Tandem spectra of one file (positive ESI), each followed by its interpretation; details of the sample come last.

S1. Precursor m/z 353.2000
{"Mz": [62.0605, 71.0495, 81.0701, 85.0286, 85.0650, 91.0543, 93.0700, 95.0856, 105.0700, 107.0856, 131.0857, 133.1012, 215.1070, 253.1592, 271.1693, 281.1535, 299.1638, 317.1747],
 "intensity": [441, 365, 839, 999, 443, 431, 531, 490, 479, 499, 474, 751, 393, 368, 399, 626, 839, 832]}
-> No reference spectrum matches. Formula: undetermined. Fragments with one fitting formula: 133.1012 C10H13+, 131.0857 C10H11+, 107.0856 C8H11+, 105.0700 C8H9+, 95.0856 C7H11+, 93.0700 C7H9+, 91.0543 C7H7+, 85.0650 C5H9O+, 85.0286 C4H5O2+, 81.0701 C6H9+, 71.0495 C4H7O+, 62.0605 C2H8NO+. RT = 195 s

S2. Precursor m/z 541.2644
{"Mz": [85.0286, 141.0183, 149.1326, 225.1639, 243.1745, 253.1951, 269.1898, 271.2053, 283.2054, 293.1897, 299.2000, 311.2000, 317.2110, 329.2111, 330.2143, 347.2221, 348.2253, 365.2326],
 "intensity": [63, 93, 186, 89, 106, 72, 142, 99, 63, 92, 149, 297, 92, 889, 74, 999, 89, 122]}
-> [M+H]+ of C27H40O11; a weak lead is CC12CCC(OC3OC(C(=O)O)C(O)C(O)C3O)CC1CCC1C2C(=O)CC2(C)C1CCC2(O)C(=O)CO or something close to it. Likely class: Steroids and steroid derivatives. Confidence 0.52. RT = 195 s.
Chance of each structure for C27H40O11 [M+H]+: CC12CCC(OC3OC(C(=O)O)C(O)C(O)C3O)CC1CCC1C2C(=O)CC2(C)C1CCC2(O)C(=O)CO 0.33; CC12CCC(O)CC1CCC1C2C(=O)CC2(C)C1CCC2(O)C(=O)COC1OC(C(=O)O)C(O)C(O)C1O 0.23; other 0.44
Fragment ions: 85.0286: C4H5O2+; 141.0183: C6H5O4+; 149.1326: C11H17+; 225.1639: C17H21+; 243.1745: C17H23O+; 253.1951: C19H25+; 269.1898: C19H25O+; 271.2053: C19H27O+; 283.2054: C20H27O+; 293.1897: C21H25O+; 299.2000: C20H27O2+; 311.2000: C21H27O2+; 317.2110: C20H29O3+; 329.2111: C21H29O3+; 347.2221: C21H31O4+ (C6H10O7 lost); 365.2326: C21H33O5+ (C6H8O6 lost)

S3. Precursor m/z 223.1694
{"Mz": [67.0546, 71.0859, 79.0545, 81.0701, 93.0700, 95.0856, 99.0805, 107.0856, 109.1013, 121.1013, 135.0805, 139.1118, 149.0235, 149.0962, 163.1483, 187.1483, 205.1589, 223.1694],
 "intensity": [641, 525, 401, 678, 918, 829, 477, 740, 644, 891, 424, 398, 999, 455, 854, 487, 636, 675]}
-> The ion is C14H23O2+. Confidence 1.00. RT = 195 s.
Fragment ions: 67.0546: C5H7+ (C9H16O2 lost); 71.0859: C5H11+ (C9H12O2 lost); 79.0545: C6H7+ (C8H16O2 lost); 81.0701: C6H9+ (C8H14O2 lost); 93.0700: C7H9+ (C7H14O2 lost); 95.0856: C7H11+ (C7H12O2 lost); 99.0805: C6H11O+ (C8H12O lost); 107.0856: C8H11+ (C6H12O2 lost); 109.1013: C8H13+ (C6H10O2 lost); 121.1013: C9H13+ (C5H10O2 lost); 135.0805: C9H11O+ (C5H12O lost); 139.1118: C9H15O+ (C5H8O lost); 149.0962: C10H13O+ (C4H10O lost); 163.1483: C12H19+ (C2H4O2 lost); 187.1483: C14H19+ (2 H2O lost); 205.1589: C14H21O+ (H2O lost); 223.1694: C14H23O2+ (precursor)

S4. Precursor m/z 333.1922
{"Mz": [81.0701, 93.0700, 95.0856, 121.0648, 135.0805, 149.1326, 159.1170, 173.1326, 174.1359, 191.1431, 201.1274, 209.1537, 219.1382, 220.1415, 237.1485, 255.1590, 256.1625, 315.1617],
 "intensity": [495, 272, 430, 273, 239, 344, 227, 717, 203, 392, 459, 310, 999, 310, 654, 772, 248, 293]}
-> Ion formula probably C16H30NO4S+. What was isolated is the M+1 isotope of that ion. Confidence 0.82. RT = 196 s

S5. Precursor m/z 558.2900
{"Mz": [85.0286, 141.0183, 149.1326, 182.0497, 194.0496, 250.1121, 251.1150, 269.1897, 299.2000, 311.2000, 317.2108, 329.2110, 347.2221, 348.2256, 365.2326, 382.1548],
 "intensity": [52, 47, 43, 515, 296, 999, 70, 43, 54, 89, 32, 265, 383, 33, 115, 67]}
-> Likely formula C27H40O11 ([M+NH4]+, ion C27H44NO11+). RT = 196 s

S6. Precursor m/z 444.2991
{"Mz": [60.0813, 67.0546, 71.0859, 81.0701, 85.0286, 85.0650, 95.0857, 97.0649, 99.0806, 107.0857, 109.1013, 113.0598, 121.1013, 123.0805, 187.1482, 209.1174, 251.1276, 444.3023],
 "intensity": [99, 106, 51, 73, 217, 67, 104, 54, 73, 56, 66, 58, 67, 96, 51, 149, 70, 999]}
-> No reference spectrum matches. Ranked ion formulas (unconfirmed): C22H43N3O4P+ (100% of fragment height). Fragments with one fitting formula: 121.1013 C9H13+, 109.1013 C8H13+, 107.0857 C8H11+, 95.0857 C7H11+, 85.0650 C5H9O+, 85.0286 C4H5O2+, 81.0701 C6H9+, 71.0859 C5H11+, 67.0546 C5H7+, 60.0813 C3H10N+. RT = 196 s

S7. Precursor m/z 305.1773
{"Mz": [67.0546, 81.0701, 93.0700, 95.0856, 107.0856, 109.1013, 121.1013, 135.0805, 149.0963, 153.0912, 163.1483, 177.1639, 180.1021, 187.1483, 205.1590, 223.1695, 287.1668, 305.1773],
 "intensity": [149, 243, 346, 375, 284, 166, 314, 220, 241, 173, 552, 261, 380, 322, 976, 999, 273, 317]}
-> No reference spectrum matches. Ranked ion formulas (unconfirmed): C15H29O4S+ (94% of fragment height). Top candidate: [M+H]+ of C15H28O4S. If C15H29O4S+: fragments: 287.1668 C15H27O3S+, 223.1695 C14H23O2+, 205.1590 C14H21O+, 187.1483 C14H19+, 177.1639 C13H21+, 163.1483 C12H19+, 153.0912 C9H13O2+, 149.0963 C10H13O+, 135.0805 C9H11O+, 121.1013 C9H13+, 109.1013 C8H13+, 107.0856 C8H11+, 95.0856 C7H11+, 93.0700 C7H9+, 81.0701 C6H9+, 67.0546 C5H7+. Losses from the precursor: H2O to 287.1668. RT = 197 s

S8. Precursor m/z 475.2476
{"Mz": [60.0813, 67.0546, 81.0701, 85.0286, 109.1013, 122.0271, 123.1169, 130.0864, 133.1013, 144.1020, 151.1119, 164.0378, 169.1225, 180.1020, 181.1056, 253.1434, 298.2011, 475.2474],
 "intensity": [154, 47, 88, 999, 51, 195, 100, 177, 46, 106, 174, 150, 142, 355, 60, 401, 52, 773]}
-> Likely formula C22H38N2O7S ([M+H]+, ion C22H39N2O7S+). Confidence 0.78. RT = 197 s.
Chance of each structure for C22H38N2O7S [M+H]+: CCCCCC=CC(CC(=O)OC(CC(=O)[O-])C[N+](C)(C)C)SCC(NC(C)=O)C(=O)O (in silico) 0.15; other 0.85
Fragment ions: 60.0813: C3H10N+; 67.0546: C5H7+; 81.0701: C6H9+; 85.0286: C4H5O2+; 109.1013: C8H13+; 122.0271: C3H8NO2S+; 123.1169: C9H15+; 130.0864: C6H12NO2+; 133.1013: C10H13+; 144.1020: C7H14NO2+; 151.1119: C10H15O+; 164.0378: C5H10NO3S+; 169.1225: C10H17O2+; 180.1020: C10H14NO2+; 253.1434: C14H21O4+; 298.2011: C16H28NO4+ (C6H11NO3S lost); 475.2474: C22H39N2O7S+ (precursor)

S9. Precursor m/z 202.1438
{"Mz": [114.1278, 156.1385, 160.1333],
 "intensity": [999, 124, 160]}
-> [M+H]+ of C10H19NO3, probably N-Acetylaminooctanoic acid, CCCCCCC(NC(C)=O)C(=O)O. Likely class: Carboxylic acids and derivatives. Confidence 0.73. RT = 197 s.
Chance of each structure for C10H19NO3 [M+H]+: N-Acetylaminooctanoic acid, CCCCCCC(NC(C)=O)C(=O)O 0.73; other 0.27
Fragment ions: 114.1278: C7H16N+ (C3H4O3 lost); 156.1385: C9H18NO+ (CH2O2 lost); 160.1333: C8H18NO2+ (C2H2O lost)

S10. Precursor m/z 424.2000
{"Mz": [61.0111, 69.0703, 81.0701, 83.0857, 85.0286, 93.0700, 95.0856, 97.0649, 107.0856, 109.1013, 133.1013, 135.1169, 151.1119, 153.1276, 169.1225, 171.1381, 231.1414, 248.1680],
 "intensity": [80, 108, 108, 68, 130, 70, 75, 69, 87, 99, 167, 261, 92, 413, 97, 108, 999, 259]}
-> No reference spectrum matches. Ranked ion formulas (unconfirmed): C18H34NO8S+ (100% of fragment height). Top candidate: [M+NH4]+ of C18H30O8S. If C18H34NO8S+: fragment formulas: 248.1680 C12H26NO2S+, 231.1414 C12H23O2S+, 171.1381 C10H19O2+, 169.1225 C10H17O2+, 153.1276 C10H17O+, 151.1119 C10H15O+, 135.1169 C10H15+, 133.1013 C10H13+, 109.1013 C8H13+, 107.0856 C8H11+, 97.0649 C6H9O+, 95.0856 C7H11+, 93.0700 C7H9+, 85.0286 C4H5O2+, 83.0857 C6H11+, 81.0701 C6H9+, 69.0703 C5H9+, 61.0111 C2H5S+. Losses from the precursor: C6H8O6 to 248.1680. RT = 198 s

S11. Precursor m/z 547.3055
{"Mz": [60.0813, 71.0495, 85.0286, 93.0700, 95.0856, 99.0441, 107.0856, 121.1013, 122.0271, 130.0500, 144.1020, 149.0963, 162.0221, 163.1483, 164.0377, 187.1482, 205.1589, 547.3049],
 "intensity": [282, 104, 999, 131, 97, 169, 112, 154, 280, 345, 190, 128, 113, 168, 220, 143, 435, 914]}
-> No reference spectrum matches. Ranked ion formulas (unconfirmed): C26H47N2O8S+ (100% of fragment height). Fragments with one fitting formula: 163.1483 C12H19+, 130.0500 C5H8NO3+, 121.1013 C9H13+, 107.0856 C8H11+, 95.0856 C7H11+, 93.0700 C7H9+, 85.0286 C4H5O2+, 71.0495 C4H7O+, 60.0813 C3H10N+. RT = 200 s

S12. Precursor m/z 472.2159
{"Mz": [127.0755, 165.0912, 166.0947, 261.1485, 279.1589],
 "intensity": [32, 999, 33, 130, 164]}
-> [M+NH4]+ of C22H30O10; probably alpha-CEHC glucuronide, Cc1c(C)c2c(c(C)c1OC1OC(C(=O)O)C(O)C(O)C1O)CCC(C)(CCC(=O)O)O2 or a near isomer. Likely class: Organooxygen compounds. Confidence 0.84. RT = 200 s.
Chance of each structure for C22H30O10 [M+NH4]+: alpha-CEHC glucuronide, Cc1c(C)c2c(c(C)c1OC1OC(C(=O)O)C(O)C(O)C1O)CCC(C)(CCC(=O)O)O2 0.35; other 0.65
Fragment ions: 165.0912: C10H13O2+; 261.1485: C16H21O3+; 279.1589: C16H23O4+ (C6H11NO6 lost)

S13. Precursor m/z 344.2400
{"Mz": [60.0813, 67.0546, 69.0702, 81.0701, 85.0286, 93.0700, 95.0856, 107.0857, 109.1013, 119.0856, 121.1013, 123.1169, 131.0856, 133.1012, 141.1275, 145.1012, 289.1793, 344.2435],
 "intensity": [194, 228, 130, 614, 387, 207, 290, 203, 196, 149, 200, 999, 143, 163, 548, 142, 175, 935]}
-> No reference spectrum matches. Formula: undetermined. Fragments with one fitting formula: 145.1012 C11H13+, 133.1012 C10H13+, 131.0856 C10H11+, 123.1169 C9H15+, 121.1013 C9H13+, 119.0856 C9H11+, 109.1013 C8H13+, 107.0857 C8H11+, 95.0856 C7H11+, 93.0700 C7H9+, 85.0286 C4H5O2+, 81.0701 C6H9+, 69.0702 C5H9+, 67.0546 C5H7+, 60.0813 C3H10N+. RT = 201 s

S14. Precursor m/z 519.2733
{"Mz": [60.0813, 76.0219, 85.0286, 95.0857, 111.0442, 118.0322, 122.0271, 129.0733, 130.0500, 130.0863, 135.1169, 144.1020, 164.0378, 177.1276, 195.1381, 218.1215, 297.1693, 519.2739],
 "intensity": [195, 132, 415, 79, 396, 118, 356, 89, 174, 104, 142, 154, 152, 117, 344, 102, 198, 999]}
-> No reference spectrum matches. Ranked ion formulas (unconfirmed): C24H43N2O8S+ (100% of fragment height). Fragments with one fitting formula: 135.1169 C10H15+, 130.0500 C5H8NO3+, 95.0857 C7H11+, 85.0286 C4H5O2+, 60.0813 C3H10N+. RT = 201 s

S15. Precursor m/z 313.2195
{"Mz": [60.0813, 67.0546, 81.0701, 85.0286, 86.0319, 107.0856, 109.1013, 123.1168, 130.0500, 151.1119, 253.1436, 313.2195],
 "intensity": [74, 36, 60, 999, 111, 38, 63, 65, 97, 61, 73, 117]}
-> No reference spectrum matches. Formula: undetermined. Fragments with one fitting formula: 123.1168 C9H15+, 109.1013 C8H13+, 85.0286 C4H5O2+, 81.0701 C6H9+, 60.0813 C3H10N+. RT = 202 s

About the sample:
Species: Homo sapiens
Mass spectrometer: Q Exactive
Preparation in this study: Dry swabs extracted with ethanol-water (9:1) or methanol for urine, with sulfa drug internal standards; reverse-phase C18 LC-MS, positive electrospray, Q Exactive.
Sample: extract: methanol; method: C18 positive ESI, Q Exactive; material: urine; clinical group: healthy
Project: Amerindians UrbanizationGradient
Tags: feces, urine, skin, urban
MassIVE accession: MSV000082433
